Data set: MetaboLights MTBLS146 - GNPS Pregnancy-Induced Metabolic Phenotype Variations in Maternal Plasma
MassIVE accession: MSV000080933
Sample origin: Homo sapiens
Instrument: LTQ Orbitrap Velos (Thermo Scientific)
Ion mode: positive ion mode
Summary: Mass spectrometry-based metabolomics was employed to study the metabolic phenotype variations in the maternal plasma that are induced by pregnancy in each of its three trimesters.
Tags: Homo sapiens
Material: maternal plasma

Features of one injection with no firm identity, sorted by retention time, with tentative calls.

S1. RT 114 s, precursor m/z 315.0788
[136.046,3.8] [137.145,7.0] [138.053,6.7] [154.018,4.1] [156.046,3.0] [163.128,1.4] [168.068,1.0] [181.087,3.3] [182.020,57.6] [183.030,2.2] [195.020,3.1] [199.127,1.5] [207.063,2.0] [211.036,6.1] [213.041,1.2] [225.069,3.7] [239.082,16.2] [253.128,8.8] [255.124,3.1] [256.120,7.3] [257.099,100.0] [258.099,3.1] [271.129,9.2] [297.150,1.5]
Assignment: Composition C10H16N2NaO8+; not identified further. This scan alone may not settle the call. Some main peaks are unassigned, so the spectrum may be mixed.

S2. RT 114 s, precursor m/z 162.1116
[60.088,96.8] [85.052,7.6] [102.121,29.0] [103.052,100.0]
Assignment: Composition C7H16NO3+; not identified further. This scan alone may not settle the call. Some main peaks are unassigned, so the spectrum may be mixed.

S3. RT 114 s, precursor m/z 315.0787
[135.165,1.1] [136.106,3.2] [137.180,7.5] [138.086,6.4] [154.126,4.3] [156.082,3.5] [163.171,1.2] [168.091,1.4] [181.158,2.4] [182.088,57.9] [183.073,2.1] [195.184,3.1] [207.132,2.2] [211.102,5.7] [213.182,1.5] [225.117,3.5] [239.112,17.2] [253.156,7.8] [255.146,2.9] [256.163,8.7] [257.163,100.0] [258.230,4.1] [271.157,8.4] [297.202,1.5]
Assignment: Tentative composition C10H16N2NaO8+. This scan alone may not settle the call. Some main peaks are unassigned, so the spectrum may be mixed.

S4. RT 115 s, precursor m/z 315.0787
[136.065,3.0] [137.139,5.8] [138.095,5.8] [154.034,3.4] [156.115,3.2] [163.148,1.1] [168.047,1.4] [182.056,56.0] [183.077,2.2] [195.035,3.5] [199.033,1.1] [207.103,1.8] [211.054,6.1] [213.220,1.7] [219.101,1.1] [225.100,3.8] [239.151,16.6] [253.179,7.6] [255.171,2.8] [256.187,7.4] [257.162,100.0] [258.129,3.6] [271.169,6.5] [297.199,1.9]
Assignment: Tentative composition C10H16N2NaO8+. This scan alone may not settle the call. Some main peaks are unassigned, so the spectrum may be mixed.

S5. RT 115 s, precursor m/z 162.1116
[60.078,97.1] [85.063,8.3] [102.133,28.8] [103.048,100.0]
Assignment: Tentative composition C7H16NO3+. This scan alone may not settle the call. Some main peaks are unassigned, so the spectrum may be mixed.

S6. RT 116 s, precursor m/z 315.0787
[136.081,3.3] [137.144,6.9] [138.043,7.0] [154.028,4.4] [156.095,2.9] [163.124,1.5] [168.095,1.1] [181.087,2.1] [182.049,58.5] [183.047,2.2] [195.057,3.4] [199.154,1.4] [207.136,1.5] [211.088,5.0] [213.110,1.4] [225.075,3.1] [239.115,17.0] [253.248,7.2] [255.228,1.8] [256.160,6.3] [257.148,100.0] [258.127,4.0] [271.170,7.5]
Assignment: Composition C10H16N2NaO8+; not identified further. This scan alone may not settle the call. Some main peaks are unassigned, so the spectrum may be mixed.

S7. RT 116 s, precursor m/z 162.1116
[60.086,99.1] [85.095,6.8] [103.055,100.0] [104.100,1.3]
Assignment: Tentative composition C7H16NO3+. This scan alone may not settle the call. Some main peaks are unassigned, so the spectrum may be mixed.

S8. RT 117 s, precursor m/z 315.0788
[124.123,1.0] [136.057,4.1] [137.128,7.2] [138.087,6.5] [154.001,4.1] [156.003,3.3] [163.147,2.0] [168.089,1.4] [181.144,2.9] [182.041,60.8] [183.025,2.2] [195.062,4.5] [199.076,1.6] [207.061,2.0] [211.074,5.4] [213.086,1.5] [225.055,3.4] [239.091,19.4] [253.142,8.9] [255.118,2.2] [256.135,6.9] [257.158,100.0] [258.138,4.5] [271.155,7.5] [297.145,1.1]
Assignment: Tentative composition C10H16N2NaO8+. This scan alone may not settle the call. Some main peaks are unassigned, so the spectrum may be mixed.

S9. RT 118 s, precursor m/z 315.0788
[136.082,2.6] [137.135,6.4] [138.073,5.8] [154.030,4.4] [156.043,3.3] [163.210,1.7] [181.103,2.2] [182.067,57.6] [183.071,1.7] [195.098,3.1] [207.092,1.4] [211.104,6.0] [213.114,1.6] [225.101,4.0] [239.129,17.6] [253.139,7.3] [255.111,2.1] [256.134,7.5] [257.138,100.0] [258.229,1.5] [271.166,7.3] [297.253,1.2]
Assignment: Composition C10H16N2NaO8+; not identified further. This scan alone may not settle the call. Some main peaks are unassigned, so the spectrum may be mixed.

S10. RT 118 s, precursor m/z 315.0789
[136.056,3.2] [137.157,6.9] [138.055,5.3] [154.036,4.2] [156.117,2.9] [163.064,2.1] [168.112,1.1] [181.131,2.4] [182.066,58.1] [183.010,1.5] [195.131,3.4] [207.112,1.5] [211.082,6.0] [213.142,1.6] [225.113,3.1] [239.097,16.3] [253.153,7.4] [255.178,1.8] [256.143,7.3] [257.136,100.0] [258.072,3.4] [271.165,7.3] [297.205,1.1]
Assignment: Composition C10H16N2NaO8+; not identified further. This scan alone may not settle the call. Some main peaks are unassigned, so the spectrum may be mixed.

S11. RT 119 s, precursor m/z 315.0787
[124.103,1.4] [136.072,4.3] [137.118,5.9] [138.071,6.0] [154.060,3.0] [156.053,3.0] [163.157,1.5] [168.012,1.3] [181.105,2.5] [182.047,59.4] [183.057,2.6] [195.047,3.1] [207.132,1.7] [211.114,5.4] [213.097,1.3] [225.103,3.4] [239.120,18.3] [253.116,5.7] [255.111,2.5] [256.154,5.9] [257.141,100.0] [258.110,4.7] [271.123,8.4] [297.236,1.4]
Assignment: Composition C10H16N2NaO8+; not identified further. This scan alone may not settle the call. Some main peaks are unassigned, so the spectrum may be mixed.

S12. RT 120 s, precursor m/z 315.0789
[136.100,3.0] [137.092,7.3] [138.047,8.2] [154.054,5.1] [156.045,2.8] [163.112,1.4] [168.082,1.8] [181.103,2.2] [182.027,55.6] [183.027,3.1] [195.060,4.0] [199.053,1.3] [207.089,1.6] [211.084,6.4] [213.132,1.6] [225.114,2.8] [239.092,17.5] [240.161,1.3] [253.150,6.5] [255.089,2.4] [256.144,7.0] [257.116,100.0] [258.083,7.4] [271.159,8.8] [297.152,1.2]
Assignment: Composition C10H16N2NaO8+; not identified further. This scan alone may not settle the call. Some main peaks are unassigned, so the spectrum may be mixed.

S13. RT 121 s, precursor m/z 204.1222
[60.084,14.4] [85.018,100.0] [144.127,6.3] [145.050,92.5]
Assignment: Composition C9H18NO4+; not identified further. This scan alone may not settle the call. Some main peaks are unassigned, so the spectrum may be mixed.

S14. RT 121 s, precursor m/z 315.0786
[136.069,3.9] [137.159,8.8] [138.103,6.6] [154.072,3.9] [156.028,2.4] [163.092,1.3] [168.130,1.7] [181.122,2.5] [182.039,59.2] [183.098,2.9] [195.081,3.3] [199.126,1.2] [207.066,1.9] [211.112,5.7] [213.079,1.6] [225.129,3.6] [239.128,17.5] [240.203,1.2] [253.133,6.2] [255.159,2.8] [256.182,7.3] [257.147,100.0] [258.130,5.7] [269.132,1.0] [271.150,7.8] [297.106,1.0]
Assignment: Tentative composition C10H16N2NaO8+. This scan alone may not settle the call. Some main peaks are unassigned, so the spectrum may be mixed.

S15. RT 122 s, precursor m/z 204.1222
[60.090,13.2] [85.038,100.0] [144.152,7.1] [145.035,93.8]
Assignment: Composition C9H18NO4+; not identified further. This scan alone may not settle the call. Some main peaks are unassigned, so the spectrum may be mixed.

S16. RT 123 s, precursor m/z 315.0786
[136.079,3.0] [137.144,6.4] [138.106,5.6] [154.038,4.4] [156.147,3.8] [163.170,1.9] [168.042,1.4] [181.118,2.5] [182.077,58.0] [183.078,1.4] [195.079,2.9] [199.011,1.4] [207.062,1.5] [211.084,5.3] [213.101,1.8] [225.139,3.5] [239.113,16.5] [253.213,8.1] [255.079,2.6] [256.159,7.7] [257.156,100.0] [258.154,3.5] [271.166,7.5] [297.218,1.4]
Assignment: Tentative composition C10H16N2NaO8+. This scan alone may not settle the call. Some main peaks are unassigned, so the spectrum may be mixed.

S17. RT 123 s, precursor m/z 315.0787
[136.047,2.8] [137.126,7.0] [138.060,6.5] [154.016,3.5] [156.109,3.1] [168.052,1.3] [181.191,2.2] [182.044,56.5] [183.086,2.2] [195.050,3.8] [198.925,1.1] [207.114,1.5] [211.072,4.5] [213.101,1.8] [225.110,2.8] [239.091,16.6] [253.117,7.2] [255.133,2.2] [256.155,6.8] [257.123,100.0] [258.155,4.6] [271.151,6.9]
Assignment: Tentative composition C10H16N2NaO8+. This scan alone may not settle the call. Some main peaks are unassigned, so the spectrum may be mixed.

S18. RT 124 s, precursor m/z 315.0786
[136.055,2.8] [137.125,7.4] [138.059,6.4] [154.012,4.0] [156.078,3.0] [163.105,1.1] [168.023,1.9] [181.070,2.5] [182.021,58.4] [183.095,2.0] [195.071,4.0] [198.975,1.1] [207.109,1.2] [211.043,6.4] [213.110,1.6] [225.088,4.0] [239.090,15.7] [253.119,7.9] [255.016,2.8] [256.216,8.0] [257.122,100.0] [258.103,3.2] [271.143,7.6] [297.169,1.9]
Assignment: Tentative composition C10H16N2NaO8+. This scan alone may not settle the call. Some main peaks are unassigned, so the spectrum may be mixed.

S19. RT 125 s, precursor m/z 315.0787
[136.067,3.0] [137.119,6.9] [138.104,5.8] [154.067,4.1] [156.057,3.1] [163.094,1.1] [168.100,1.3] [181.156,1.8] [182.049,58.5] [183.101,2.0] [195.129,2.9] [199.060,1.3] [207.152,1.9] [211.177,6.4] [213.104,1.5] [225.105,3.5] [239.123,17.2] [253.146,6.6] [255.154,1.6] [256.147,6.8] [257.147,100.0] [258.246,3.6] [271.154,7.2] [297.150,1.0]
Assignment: Composition C10H16N2NaO8+; not identified further. This scan alone may not settle the call. Some main peaks are unassigned, so the spectrum may be mixed.
